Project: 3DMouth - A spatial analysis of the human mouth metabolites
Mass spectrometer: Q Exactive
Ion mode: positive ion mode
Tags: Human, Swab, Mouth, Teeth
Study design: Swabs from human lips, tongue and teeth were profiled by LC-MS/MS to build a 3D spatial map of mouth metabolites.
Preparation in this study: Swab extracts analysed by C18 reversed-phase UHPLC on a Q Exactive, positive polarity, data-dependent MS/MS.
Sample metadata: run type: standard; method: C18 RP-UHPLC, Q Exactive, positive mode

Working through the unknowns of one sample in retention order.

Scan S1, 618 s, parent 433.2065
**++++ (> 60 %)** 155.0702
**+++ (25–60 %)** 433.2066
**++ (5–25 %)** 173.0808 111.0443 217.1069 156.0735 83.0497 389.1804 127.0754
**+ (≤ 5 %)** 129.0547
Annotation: Tentatively 1,4,7,14,17,20-hexaoxacyclohexacosane-8,13,21,26-tetrone, O=C1CCCCC(=O)OCCOCCOC(=O)CCCCC(=O)OCCOCCO1 (C20H32O10, [M+H]+).
Possible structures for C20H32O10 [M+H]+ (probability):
  1,4,7,14,17,20-hexaoxacyclohexacosane-8,13,21,26-tetrone, O=C1CCCCC(=O)OCCOCCOC(=O)CCCCC(=O)OCCOCCO1: 67%
  other: 33%
Fragment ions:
  m/z 83.0497 C5H7O+
  m/z 111.0443 C6H7O2+
  m/z 127.0754 C7H11O2+
  m/z 129.0547 C6H9O3+
  m/z 155.0702 C8H11O3+
  m/z 173.0808 C8H13O4+
  m/z 217.1069 C10H17O5+
  m/z 389.1804 C18H29O9+
  m/z 433.2066 C20H33O10+ precursor

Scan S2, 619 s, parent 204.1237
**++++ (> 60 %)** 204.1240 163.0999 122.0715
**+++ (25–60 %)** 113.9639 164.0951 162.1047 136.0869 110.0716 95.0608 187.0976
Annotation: The ion is C10H14N5+. A better scan would help confirm this.
Fragment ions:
  m/z 95.0608 C5H7N2+
  m/z 110.0716 C5H8N3+
  m/z 122.0715 C6H8N3+
  m/z 136.0869 C7H10N3+
  m/z 162.1047 C9H12N3+
  m/z 163.0999 C8H11N4+
  m/z 164.0951 C7H10N5+
  m/z 187.0976 C10H11N4+
  m/z 204.1240 C10H14N5+ precursor

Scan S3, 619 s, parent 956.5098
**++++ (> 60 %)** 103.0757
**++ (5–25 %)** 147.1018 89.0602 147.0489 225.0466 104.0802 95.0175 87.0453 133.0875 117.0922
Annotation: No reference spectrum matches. Formula: undetermined. Low-mass fragments fit 89.0602 C4H9O2+, 87.0453 C4H7O2+. Possible markers: 89.0602 (polyethylene glycol unit).
